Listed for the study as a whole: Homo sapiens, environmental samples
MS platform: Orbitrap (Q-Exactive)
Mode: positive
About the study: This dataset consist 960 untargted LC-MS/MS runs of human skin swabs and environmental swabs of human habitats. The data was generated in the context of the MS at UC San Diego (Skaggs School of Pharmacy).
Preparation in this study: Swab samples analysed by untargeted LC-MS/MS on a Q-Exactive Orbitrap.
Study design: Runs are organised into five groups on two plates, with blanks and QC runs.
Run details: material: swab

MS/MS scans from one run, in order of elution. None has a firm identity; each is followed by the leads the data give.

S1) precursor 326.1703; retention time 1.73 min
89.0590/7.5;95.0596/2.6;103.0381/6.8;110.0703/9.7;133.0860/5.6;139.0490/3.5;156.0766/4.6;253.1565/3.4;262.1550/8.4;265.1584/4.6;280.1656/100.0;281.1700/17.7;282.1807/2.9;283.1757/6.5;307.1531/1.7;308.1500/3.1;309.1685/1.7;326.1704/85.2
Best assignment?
C15H24N3O5+; most likely C15H23N3O5 as [M+H]+. No structure assigned. Class: Carboxylic acids and derivatives.
Structure candidates for C15H23N3O5 [M+H]+, most likely first: O=C(O)CCCCCCCC(=O)NC(Cc1cnc[nH]1)C(=O)O (in silico) (20%) | something else (80%)

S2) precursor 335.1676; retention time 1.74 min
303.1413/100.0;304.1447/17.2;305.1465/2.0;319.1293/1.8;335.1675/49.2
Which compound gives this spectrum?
Tentative composition C13H28NaO8+. Another ion of the same compound would help confirm this.

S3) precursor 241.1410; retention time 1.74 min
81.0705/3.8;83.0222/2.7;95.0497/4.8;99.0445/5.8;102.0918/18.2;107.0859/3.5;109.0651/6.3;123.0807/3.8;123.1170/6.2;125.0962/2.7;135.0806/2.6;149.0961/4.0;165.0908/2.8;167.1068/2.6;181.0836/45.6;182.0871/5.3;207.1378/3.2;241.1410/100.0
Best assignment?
Tentative composition C11H22NaO4+. A better scan would help confirm this.

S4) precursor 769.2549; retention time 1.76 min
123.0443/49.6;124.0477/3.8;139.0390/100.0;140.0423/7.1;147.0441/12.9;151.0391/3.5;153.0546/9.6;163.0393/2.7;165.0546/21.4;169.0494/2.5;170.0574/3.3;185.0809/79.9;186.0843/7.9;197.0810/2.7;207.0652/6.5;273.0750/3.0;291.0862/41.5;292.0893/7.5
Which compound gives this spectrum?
Main product ions: 291.0862 C15H15O6+, 185.0809 C9H13O4+, 165.0546 C9H9O3+, 147.0441 C9H7O2+, 139.0390 C7H7O3+, 123.0443 C7H7O2+. Tentative composition C35H45O19+.

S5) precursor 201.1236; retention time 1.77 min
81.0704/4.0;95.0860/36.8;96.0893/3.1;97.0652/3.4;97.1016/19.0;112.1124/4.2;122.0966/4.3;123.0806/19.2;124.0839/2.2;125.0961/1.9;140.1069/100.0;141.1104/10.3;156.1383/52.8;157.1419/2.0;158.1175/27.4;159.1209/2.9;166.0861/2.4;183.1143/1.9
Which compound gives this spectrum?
Tentative composition C9H17N2O3+. A better scan would help confirm this.

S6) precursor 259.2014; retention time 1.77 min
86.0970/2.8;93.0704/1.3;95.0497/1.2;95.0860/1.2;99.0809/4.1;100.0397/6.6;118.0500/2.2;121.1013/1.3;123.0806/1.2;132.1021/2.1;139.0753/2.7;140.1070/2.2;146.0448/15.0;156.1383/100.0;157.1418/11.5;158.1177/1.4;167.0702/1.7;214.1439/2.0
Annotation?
Tentative composition C13H27N2O3+.
Structure candidates for C13H26N2O3 [M+H]+, most likely first: 2-[3-(hexanoylamino)propyl-dimethylazaniumyl]acetate, CCCCCC(=O)NCCC[N+](C)(C)CC(=O)[O-] (44%) | something else (56%)

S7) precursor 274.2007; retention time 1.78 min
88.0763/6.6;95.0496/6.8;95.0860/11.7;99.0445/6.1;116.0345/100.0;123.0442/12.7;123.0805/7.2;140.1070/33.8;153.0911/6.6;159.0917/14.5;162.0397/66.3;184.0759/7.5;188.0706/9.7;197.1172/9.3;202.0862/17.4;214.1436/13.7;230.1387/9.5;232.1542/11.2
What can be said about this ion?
Tentative composition C14H28NO4+. A better scan would help confirm this.

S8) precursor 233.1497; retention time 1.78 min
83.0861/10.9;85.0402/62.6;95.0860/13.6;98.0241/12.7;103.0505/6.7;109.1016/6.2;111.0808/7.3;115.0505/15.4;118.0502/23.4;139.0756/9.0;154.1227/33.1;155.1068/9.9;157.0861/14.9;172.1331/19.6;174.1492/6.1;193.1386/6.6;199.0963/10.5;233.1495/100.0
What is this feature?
Assigned ions: 172.1331 C9H18NO2+, 157.0861 C8H13O3+, 154.1227 C9H16NO+, 118.0502 C4H8NO3+, 115.0505 C4H7N2O2+, 85.0402 C3H5N2O+. C10H21N2O4+; most likely C10H20N2O4 as [M+H]+. No structure assigned.

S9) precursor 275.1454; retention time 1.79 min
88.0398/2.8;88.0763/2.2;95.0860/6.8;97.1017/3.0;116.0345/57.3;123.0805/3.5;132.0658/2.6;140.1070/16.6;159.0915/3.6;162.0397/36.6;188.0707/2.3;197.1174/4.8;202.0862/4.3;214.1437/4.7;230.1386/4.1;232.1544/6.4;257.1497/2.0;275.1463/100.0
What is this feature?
Tentative composition C11H24NaO6+. Another ion of the same compound would help confirm this. Some main peaks are unassigned, so the spectrum may be mixed.

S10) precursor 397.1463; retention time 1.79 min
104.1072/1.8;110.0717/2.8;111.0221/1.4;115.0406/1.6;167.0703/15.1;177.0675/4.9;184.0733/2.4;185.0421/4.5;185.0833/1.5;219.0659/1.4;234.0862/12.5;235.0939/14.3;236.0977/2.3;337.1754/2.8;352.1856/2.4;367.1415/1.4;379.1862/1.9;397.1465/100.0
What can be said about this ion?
C17H26NaO9+; most likely C17H26O9 as [M+Na]+. No structure assigned.

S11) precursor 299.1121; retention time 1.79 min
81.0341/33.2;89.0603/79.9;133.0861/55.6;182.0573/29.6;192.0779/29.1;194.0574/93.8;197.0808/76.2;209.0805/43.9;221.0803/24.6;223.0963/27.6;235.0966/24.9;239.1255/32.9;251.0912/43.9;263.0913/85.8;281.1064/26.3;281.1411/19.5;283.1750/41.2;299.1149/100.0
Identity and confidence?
C14H19O7+; most likely C14H18O7 as [M+H]+. No structure assigned.

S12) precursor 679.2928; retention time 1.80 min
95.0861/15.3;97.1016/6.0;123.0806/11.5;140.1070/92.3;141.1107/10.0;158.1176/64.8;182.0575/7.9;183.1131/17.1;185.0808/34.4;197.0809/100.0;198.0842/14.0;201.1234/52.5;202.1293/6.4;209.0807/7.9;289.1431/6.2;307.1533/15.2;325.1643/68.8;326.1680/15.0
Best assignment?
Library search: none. Ranked ion formulas (unconfirmed): C29H47N2O16+, score 0.29. Small ions: 97.1016 C7H13+, 95.0861 C7H11+.

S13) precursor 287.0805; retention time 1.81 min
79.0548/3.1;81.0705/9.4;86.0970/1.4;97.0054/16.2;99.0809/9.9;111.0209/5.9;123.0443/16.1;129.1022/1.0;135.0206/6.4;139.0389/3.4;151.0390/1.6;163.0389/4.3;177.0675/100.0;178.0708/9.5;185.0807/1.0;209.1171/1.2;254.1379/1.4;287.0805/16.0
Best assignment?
[M+H]+ of C9H20O6P2, probably CCC1(COP(C)(=O)OC)COP(C)(=O)OC1. Class: Organooxygen compounds.
Structure candidates for C9H20O6P2 [M+H]+, most likely first: CCC1(COP(C)(=O)OC)COP(C)(=O)OC1 (76%) | something else (24%)

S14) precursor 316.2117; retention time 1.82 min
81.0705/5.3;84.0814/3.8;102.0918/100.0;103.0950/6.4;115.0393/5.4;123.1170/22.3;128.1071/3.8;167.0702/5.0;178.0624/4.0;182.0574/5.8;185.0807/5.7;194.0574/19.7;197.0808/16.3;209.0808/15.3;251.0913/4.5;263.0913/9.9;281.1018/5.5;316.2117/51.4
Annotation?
C16H30NO5+; most likely C16H29NO5 as [M+H]+. No structure assigned.
Structure candidates for C16H29NO5 [M+H]+, most likely first: COC(=O)CCC(=O)OCCN1C(C)(C)CC(O)CC1(C)C (13%) | something else (87%)

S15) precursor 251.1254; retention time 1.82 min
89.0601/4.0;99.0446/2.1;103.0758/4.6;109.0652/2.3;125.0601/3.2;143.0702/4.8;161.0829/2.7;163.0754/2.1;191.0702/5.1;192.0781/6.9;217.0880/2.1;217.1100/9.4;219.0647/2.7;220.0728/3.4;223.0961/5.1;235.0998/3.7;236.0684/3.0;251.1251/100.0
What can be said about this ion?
Fragments: 143.0702 C7H11O3+, 103.0758 C5H11O2+. Tentative composition C12H20NaO4+.

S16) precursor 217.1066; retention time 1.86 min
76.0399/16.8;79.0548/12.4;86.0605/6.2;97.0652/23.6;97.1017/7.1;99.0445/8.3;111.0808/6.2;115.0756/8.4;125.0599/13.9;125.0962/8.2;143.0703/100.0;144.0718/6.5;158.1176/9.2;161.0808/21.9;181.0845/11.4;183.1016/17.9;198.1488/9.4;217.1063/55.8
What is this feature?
C10H17O5+; most likely C10H16O5 as [M+H]+. No structure assigned.

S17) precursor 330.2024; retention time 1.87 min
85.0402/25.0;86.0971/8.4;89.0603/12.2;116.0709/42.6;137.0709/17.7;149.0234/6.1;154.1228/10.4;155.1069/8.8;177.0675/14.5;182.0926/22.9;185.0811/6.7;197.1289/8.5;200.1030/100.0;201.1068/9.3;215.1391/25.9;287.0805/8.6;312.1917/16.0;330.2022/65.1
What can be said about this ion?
Tentative composition C15H28N3O5+. A better scan would help confirm this.

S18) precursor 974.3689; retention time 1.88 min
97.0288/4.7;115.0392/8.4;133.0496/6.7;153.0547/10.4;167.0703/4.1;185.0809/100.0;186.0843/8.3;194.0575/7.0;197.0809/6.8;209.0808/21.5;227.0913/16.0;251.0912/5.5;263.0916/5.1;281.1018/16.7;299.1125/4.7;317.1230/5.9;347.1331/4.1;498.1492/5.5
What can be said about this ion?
Tentative composition C40H64NO26+.

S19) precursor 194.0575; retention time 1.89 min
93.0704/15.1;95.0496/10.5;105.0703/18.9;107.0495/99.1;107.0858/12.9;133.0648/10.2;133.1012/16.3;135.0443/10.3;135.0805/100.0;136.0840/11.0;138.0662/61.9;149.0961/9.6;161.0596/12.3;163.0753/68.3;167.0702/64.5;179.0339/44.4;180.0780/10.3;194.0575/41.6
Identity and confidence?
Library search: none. No formula scored well. Small ions: 138.0662 C6H8N3O+, 95.0496 C6H7O+.

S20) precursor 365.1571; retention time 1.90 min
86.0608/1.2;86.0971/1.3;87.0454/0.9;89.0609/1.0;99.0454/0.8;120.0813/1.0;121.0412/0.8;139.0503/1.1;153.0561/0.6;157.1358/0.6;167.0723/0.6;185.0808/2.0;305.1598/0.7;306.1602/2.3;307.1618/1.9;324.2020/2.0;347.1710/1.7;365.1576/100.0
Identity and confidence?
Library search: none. No formula scored well. Small ions: 139.0503 C6H7N2O2+, 86.0971 C5H12N+, 86.0608 C4H8NO+.

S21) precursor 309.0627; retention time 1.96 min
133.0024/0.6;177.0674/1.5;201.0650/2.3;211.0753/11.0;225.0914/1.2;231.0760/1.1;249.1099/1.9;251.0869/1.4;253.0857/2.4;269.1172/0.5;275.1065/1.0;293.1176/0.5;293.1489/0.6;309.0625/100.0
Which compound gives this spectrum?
Composition C9H20NaO6P2+; not identified further. Another ion of the same compound would help confirm this.

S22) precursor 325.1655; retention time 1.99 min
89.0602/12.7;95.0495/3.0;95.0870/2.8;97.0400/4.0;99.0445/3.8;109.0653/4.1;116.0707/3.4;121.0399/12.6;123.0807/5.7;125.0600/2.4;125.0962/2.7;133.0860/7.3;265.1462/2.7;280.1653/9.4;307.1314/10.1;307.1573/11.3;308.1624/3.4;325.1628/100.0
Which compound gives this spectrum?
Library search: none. No formula scored well. Neutral losses: C2H4O2 to 265.1462. Small ions: 109.0653 C7H9O+, 97.0400 C4H5N2O+, 89.0602 C4H9O2+.

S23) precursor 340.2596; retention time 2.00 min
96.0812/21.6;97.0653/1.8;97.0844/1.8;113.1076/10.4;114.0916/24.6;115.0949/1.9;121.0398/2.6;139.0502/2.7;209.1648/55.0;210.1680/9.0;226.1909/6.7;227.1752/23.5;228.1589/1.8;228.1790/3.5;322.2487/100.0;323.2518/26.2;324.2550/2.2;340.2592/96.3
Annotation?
Tentatively O=C1CCCCCNC(=O)CCCCCNC(=O)CCCCCN1 (C18H33N3O3, [M+H]+).
Structure candidates, most likely first: O=C1CCCCCNC(=O)CCCCCNC(=O)CCCCCN1 as [M+H]+ (52%) | 6-[6-(6-aminohexanoylamino)hexanoylamino]hexanoic acid, NCCCCCC(=O)NCCCCCC(=O)NCCCCCC(=O)O as [M+H-H2O]+ (4%) | something else (44%)

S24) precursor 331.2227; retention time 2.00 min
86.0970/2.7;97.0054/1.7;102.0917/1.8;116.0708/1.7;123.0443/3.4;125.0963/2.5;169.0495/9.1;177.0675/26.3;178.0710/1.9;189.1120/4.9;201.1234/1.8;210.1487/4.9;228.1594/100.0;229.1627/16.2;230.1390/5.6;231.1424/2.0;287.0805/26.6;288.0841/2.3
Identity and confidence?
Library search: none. Ranked ion formulas (unconfirmed): C16H31N2O5+, score 0.08.

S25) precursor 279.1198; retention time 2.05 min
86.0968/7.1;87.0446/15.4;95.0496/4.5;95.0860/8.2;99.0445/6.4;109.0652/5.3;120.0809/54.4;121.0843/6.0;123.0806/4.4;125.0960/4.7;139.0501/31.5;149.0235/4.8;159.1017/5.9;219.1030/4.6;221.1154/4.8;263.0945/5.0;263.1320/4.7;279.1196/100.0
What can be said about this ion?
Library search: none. Ranked ion formulas (unconfirmed): C11H23N2O2S2+, score 0.13. Small ions: 95.0860 C7H11+, 87.0446 C4H7O2+, 86.0968 C5H12N+.
